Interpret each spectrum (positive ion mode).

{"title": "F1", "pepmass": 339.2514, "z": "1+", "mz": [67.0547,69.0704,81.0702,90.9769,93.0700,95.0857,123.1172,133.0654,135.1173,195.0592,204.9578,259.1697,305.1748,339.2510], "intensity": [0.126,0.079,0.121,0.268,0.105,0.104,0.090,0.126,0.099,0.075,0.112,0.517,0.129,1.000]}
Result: Tentative composition C18H36NaO4+. A better scan would help confirm this. tR 4.9 min.

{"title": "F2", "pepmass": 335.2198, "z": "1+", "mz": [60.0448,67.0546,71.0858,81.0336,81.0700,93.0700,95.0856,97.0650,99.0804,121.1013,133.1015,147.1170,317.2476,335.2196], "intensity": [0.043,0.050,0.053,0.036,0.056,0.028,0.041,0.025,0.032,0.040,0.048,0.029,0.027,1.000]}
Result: Tentative composition C18H32NaO4+. tR 5.0 min.
Assigned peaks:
67.0546 C5H7+
71.0858 C5H11+
81.0336 C5H5O+
81.0700 C6H9+
93.0700 C7H9+
95.0856 C7H11+
97.0650 C6H9O+
99.0804 C6H11O+
121.1013 C9H13+
133.1015 C10H13+
147.1170 C11H15+
335.2196 C18H32NaO4+ precursor

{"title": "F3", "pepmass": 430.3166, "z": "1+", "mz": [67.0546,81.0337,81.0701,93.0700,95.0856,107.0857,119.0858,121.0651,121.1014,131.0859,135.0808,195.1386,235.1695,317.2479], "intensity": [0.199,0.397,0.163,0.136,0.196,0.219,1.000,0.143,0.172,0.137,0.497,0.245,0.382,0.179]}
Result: Tentative composition C23H44NO6+. tR 5.0 min.
Assigned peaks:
67.0546 C5H7+
81.0337 C5H5O+
81.0701 C6H9+
93.0700 C7H9+
95.0856 C7H11+
107.0857 C8H11+
119.0858 C9H11+
121.0651 C8H9O+
121.1014 C9H13+
131.0859 C10H11+
135.0808 C9H11O+
195.1386 C12H19O2+
235.1695 C15H23O2+
317.2479 C21H33O2+

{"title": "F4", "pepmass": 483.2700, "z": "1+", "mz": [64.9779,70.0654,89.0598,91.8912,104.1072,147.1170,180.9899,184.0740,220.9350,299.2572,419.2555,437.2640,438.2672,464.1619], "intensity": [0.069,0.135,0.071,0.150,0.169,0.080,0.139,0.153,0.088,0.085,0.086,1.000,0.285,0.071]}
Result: Losses from the precursor: CH2O2 to 437.2640. Small ions: 147.1170 C11H15+, 104.1072 C5H14NO+, 89.0598 C4H9O2+, 70.0654 C4H8N+. Possible markers: 104.1072 (choline). No confident formula. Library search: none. tR 5.0 min.

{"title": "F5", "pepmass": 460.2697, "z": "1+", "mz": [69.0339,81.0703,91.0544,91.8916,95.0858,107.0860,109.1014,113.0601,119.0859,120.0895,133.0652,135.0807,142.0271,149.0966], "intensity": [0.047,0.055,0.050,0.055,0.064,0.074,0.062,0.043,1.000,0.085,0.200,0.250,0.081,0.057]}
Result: Likely formula C26H34O6 ([M+NH4]+, ion C26H38NO6+). tR 5.0 min.
Assigned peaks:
69.0339 C4H5O+
81.0703 C6H9+
91.0544 C7H7+
95.0858 C7H11+
107.0860 C8H11+
109.1014 C8H13+
113.0601 C6H9O2+
119.0859 C9H11+
133.0652 C9H9O+
135.0807 C9H11O+
149.0966 C10H13O+

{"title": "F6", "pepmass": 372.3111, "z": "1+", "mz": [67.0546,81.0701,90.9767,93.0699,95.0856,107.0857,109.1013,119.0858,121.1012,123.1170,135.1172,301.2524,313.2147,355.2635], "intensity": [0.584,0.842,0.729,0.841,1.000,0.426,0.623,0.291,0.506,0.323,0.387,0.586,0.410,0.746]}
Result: Likely formula C21H38O4 ([M+NH4]+, ion C21H42NO4+). tR 5.0 min.
Assigned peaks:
67.0546 C5H7+
81.0701 C6H9+
93.0699 C7H9+
95.0856 C7H11+
107.0857 C8H11+
109.1013 C8H13+
119.0858 C9H11+
121.1012 C9H13+
123.1170 C9H15+
135.1172 C10H15+
301.2524 C21H33O+ (loss of H9NO3)

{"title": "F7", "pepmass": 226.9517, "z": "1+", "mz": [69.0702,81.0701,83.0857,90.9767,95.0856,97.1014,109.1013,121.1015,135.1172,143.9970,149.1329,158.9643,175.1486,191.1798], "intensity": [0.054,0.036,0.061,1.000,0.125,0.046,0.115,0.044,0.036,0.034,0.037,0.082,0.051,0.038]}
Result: Probably not a sample metabolite as such: salt cluster ion, C3HO4F3Na3+. A better scan would help confirm this. tR 5.0 min.

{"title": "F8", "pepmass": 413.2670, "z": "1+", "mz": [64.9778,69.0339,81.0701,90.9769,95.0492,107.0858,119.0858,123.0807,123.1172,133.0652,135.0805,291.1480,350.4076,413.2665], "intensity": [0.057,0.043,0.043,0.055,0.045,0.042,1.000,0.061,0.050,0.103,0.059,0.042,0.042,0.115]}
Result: [M+Na]+ of C24H38O4; a weak lead is 7alpha-hydroxy-3-oxo-5beta-cholan-24-oate, CC(CCC(=O)O)C1CCC2C3C(O)CC4CC(=O)CCC4(C)C3CCC12C or something close to it. tR 5.0 min.
Candidates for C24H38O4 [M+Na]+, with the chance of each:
7alpha-hydroxy-3-oxo-5beta-cholan-24-oate, CC(CCC(=O)O)C1CCC2C3C(O)CC4CC(=O)CCC4(C)C3CCC12C, p=25%
CC(CCC(=O)O)C1CCC2C3CC(=O)C4CC(O)CCC4(C)C3CCC12C, p=17%
Apocholic acid, CC(CCC(=O)O)C1CCC2=C3CCC4CC(O)CCC4(C)C3CC(O)C21C, p=13%
3beta-Hydroxy-11-oxo-5beta-cholan-24-oic Acid, CC(CCC(=O)O)C1CCC2C3CCC4CC(O)CCC4(C)C3C(=O)CC12C, p=7%
other, p=38%
Assigned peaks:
69.0339 C4H5O+
81.0701 C6H9+
95.0492 C6H7O+
107.0858 C8H11+
119.0858 C9H11+
123.0807 C8H11O+
123.1172 C9H15+
133.0652 C9H9O+
135.0805 C9H11O+
413.2665 C24H38NaO4+ precursor

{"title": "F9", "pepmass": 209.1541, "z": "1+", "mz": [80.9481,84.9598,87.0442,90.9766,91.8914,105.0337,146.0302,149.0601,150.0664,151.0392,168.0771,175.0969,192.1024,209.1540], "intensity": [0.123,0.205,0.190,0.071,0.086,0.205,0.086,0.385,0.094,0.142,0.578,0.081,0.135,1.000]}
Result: Tentative composition C13H21O2+. The call may need more than this one scan. Much of the strong signal is not assigned to this ion. tR 5.0 min.

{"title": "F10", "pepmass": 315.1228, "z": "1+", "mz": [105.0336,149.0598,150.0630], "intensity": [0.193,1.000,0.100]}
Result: Likely Diethylene glycol dibenzoate, O=C(OCCOCCOC(=O)c1ccccc1)c1ccccc1 (C18H18O5, [M+H]+). tR 5.0 min.
Candidates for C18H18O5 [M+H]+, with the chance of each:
Diethylene glycol dibenzoate, O=C(OCCOCCOC(=O)c1ccccc1)c1ccccc1, p=84%
other, p=16%
Assigned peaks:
105.0336 C7H5O+ benzoyl
149.0598 C9H9O2+

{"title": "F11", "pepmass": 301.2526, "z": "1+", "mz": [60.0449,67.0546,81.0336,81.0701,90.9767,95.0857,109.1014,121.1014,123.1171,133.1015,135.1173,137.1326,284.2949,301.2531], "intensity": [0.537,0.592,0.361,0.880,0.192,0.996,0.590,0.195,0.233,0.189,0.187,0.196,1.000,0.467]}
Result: Ion formula C21H33O+; adduct and structure open. tR 5.1 min.
Assigned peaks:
67.0546 C5H7+
81.0336 C5H5O+
81.0701 C6H9+
95.0857 C7H11+
109.1014 C8H13+
121.1014 C9H13+
123.1171 C9H15+
133.1015 C10H13+
135.1173 C10H15+
137.1326 C10H17+
301.2531 C21H33O+ precursor

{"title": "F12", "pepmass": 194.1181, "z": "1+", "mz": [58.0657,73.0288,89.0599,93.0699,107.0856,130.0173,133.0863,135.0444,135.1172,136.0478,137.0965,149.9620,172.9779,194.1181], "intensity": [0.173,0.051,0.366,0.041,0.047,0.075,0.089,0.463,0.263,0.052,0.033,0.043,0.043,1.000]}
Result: Tentative composition C11H16NO2+. tR 5.1 min.
Candidates, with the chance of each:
(3-carboxyphenyl)methyl-trimethylazanium, C[N+](C)(C)Cc1cccc(C(=O)O)c1 as [M]+, p=30%
(4-carboxyphenyl)methyl-trimethylazanium, C[N+](C)(C)Cc1ccc(C(=O)O)cc1 as [M]+, p=17%
1,3-Benzodioxolylbutanamine, CCC(N)Cc1ccc2c(c1)OCO2 as [M+H]+, p=7%
other, p=46%
Assigned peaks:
58.0657 C3H8N+
73.0288 C3H5O2+
93.0699 C7H9+
107.0856 C8H11+ (loss of C3H5NO2)
135.0444 C8H7O2+ (loss of C3H9N)
135.1172 C10H15+ (loss of CHNO2)
137.0965 C9H13O+ (loss of C2H3NO)
194.1181 C11H16NO2+ precursor

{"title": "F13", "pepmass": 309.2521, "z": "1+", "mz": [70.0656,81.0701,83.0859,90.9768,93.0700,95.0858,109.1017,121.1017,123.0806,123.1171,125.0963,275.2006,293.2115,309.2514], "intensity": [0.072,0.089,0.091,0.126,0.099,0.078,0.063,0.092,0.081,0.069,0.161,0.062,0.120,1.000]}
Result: Small ions: 125.0963 C8H13O+, 123.1171 C9H15+, 123.0806 C8H11O+, 109.1017 C8H13+, 95.0858 C7H11+, 93.0700 C7H9+, 83.0859 C6H11+, 81.0701 C6H9+, 70.0656 C4H8N+. Possible markers: 70.0656 (proline immonium). No confident formula. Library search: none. tR 5.1 min.

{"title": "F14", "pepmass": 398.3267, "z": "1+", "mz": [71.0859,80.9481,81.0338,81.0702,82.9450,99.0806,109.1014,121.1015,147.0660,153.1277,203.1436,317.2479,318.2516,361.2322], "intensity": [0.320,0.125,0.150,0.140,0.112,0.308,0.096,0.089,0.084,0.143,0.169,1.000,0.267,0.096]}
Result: Likely formula C23H40O4 ([M+NH4]+, ion C23H44NO4+). tR 5.1 min.
Assigned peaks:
71.0859 C5H11+
81.0338 C5H5O+
81.0702 C6H9+
99.0806 C6H11O+
109.1014 C8H13+
121.1015 C9H13+
147.0660 C6H11O4+
153.1277 C10H17O+
203.1436 C14H19O+
317.2479 C21H33O2+ (loss of C2H11NO2)

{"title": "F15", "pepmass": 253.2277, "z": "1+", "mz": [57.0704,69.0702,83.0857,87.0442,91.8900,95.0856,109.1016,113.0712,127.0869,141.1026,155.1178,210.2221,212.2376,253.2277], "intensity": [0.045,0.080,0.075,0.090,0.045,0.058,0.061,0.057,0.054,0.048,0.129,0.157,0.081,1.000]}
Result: Tentative composition C15H29N2O+. tR 5.2 min.
Assigned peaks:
57.0704 C4H9+
69.0702 C5H9+
83.0857 C6H11+
95.0856 C7H11+
109.1016 C8H13+
113.0712 C5H9N2O+
127.0869 C6H11N2O+
141.1026 C7H13N2O+
155.1178 C8H15N2O+ (loss of C7H14)
210.2221 C14H28N+ (loss of HNCO)
253.2277 C15H29N2O+ precursor

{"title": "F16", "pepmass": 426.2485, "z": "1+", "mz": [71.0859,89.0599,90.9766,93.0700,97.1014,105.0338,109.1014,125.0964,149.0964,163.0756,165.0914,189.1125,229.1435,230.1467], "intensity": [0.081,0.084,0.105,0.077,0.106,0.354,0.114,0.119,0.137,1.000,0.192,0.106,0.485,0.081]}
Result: Likely formula C22H32O7 ([M+NH4]+, ion C22H36NO7+). tR 5.2 min.
Assigned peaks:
71.0859 C5H11+
89.0599 C4H9O2+
93.0700 C7H9+
97.1014 C7H13+
105.0338 C7H5O+
109.1014 C8H13+
125.0964 C8H13O+
149.0964 C10H13O+
163.0756 C10H11O2+
165.0914 C10H13O2+
189.1125 C9H17O4+
229.1435 C12H21O4+

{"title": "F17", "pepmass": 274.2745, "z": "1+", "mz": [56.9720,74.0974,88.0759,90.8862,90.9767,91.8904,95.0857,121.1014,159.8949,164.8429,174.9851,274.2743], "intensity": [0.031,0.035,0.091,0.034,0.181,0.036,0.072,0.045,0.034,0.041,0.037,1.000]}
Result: Tentative composition C16H36NO2+. tR 5.2 min.

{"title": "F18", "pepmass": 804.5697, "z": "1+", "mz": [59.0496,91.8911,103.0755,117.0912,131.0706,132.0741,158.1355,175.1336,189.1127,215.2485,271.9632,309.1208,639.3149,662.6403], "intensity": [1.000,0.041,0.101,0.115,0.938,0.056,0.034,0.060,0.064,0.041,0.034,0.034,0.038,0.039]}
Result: Tentative composition C39H82NO15+. tR 5.2 min.
Candidates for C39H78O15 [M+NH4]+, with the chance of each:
CC(O)COC(C)COC(C)COC(C)COC(C)COC(C)COC(C)COC(C)COC(C)COC(C)COC(C)COC(C)COC(C)C(=O)O (in silico), p=11%
CC(O)COC(C)COC(C)COC(C)COC(C)COC(C)COC(C)COC(C)COC(C)COC(C)COC(C)COC(C)COCCC(=O)O, p=6%
other, p=83%
Assigned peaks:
59.0496 C3H7O+
103.0755 C5H11O2+
117.0912 C6H13O2+
131.0706 C6H11O3+
175.1336 C9H19O3+
189.1127 C9H17O4+

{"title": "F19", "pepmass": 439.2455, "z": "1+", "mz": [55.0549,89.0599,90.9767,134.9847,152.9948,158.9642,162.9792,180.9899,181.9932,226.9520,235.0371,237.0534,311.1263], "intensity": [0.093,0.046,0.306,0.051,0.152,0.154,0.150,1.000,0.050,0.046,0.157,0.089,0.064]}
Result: Likely formula C20H39O8P ([M+H]+, ion C20H40O8P+). tR 5.2 min.
Candidates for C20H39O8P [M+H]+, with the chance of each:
CCCCOC(=O)C(CC(=O)OCCCCO)P(=O)(OCCCC)OCCCC (in silico), p=13%
CCCCOC(=O)CC(C(=O)OCCCC)P(=O)(OCCCC)OCCC(C)O (in silico), p=3%
other, p=84%
Assigned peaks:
55.0549 C4H7+
89.0599 C4H9O2+
134.9847 C3H4O4P+
152.9948 C3H6O5P+
162.9792 C4H4O5P+
180.9899 C4H6O6P+
235.0371 C8H12O6P+
237.0534 C8H14O6P+
311.1263 C12H24O7P+

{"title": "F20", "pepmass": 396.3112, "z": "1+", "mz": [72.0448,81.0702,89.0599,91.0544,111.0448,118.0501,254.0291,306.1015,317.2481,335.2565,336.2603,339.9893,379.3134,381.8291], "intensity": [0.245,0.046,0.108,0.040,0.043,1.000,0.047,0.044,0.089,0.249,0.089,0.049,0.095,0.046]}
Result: Tentative composition C23H42NO4+. tR 5.2 min.
Assigned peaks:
72.0448 C3H6NO+
81.0702 C6H9+
91.0544 C7H7+
111.0448 C6H7O2+
118.0501 C4H8NO3+
317.2481 C21H33O2+ (loss of C2H9NO2)

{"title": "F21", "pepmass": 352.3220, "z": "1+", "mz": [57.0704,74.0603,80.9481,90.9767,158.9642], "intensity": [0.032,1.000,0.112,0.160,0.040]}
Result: Tentative composition C22H42NO2+. tR 5.3 min.
Assigned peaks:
74.0603 C3H8NO+

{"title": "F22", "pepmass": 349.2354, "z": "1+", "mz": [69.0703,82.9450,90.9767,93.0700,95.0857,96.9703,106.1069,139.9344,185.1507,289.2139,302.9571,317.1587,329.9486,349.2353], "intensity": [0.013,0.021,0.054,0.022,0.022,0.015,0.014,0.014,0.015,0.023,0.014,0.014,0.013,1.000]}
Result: Tentative composition C19H34NaO4+. May be an in-source fragment. tR 5.3 min.

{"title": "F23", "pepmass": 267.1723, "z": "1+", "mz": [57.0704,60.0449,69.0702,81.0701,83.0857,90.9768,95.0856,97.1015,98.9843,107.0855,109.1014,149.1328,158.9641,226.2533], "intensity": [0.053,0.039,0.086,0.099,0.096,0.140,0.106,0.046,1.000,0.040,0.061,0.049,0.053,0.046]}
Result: Tentatively Tributyl phosphate, CCCCOP(=O)(OCCCC)OCCCC (C12H27O4P, [M+H]+). Class: Organic phosphoric acids and derivatives. tR 5.3 min.
Candidates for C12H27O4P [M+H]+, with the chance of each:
Tributyl phosphate, CCCCOP(=O)(OCCCC)OCCCC, p=59%
Triisobutyl phosphate, CC(C)COP(=O)(OCC(C)C)OCC(C)C, p=6%
other, p=35%
Assigned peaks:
57.0704 C4H9+
69.0702 C5H9+
81.0701 C6H9+
83.0857 C6H11+
95.0856 C7H11+
97.1015 C7H13+
98.9843 H4O4P+
107.0855 C8H11+
109.1014 C8H13+
149.1328 C11H17+

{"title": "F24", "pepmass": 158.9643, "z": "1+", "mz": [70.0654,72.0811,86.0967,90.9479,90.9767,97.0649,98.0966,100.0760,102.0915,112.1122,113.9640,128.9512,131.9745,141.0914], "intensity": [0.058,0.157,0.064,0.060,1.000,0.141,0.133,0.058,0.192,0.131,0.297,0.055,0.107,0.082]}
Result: Likely inorganic or metal-containing ion. A better scan would help confirm this. tR 5.3 min.

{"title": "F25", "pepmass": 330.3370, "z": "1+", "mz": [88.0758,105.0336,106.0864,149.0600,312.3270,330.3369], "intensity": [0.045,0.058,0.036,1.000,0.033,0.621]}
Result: Likely formula C20H40O2 ([M+NH4]+, ion C20H44NO2+). tR 5.3 min.

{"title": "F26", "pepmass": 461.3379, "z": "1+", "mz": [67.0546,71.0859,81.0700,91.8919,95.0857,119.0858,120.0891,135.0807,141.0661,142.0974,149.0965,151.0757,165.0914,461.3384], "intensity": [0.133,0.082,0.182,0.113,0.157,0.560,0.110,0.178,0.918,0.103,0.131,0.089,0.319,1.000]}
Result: Tentative composition C27H45N2O4+. tR 5.3 min.
Candidates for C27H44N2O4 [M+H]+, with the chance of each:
CCC1C(O)C2C3CCC(C(C)CCc4n[nH]c(=O)o4)C3(C)CCC2C2(C)CCC(O)CC12, p=14%
CCC1CC2C(CCC3(C)C2CC(O)C3C(C)CCc2noc(=O)[nH]2)C2(C)CCC(O)CC12, p=6%
other, p=80%
Assigned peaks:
67.0546 C5H7+
71.0859 C5H11+
81.0700 C6H9+
95.0857 C7H11+
119.0858 C9H11+
135.0807 C9H11O+
141.0661 C6H9N2O2+
149.0965 C10H13O+
151.0757 C9H11O2+
165.0914 C10H13O2+
461.3384 C27H45N2O4+ precursor

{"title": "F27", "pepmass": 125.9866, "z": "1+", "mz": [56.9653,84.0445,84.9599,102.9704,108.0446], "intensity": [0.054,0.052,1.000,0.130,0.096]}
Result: Probably not a sample metabolite as such: calcium adduct ion, CaC3H4NO2+. tR 5.3 min.

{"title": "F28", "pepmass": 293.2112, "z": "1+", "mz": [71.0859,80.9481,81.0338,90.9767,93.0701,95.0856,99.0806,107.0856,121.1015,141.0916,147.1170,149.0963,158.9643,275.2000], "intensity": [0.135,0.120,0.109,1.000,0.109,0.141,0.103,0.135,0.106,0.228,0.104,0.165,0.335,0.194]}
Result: Ion formula C18H29O3+; adduct and structure open. tR 5.4 min.
Assigned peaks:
71.0859 C5H11+
81.0338 C5H5O+
93.0701 C7H9+
95.0856 C7H11+
99.0806 C6H11O+
107.0856 C8H11+
121.1015 C9H13+
141.0916 C8H13O2+
147.1170 C11H15+
149.0963 C10H13O+
275.2000 C18H27O2+ (loss of H2O)

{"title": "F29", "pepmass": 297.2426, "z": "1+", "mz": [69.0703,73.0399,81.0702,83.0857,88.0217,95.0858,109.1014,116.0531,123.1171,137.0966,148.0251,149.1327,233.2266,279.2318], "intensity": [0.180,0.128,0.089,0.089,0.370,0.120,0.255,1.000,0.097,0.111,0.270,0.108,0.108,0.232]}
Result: Ion formula C18H33O3+; adduct and structure open. Much of the strong signal is not assigned to this ion. tR 5.4 min.

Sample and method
Sample origin: Homo sapiens
Instrument: Q Exactive
Study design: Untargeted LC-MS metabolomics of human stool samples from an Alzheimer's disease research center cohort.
Run details: material: stool
Study: U19 Stanford ADRC Samples
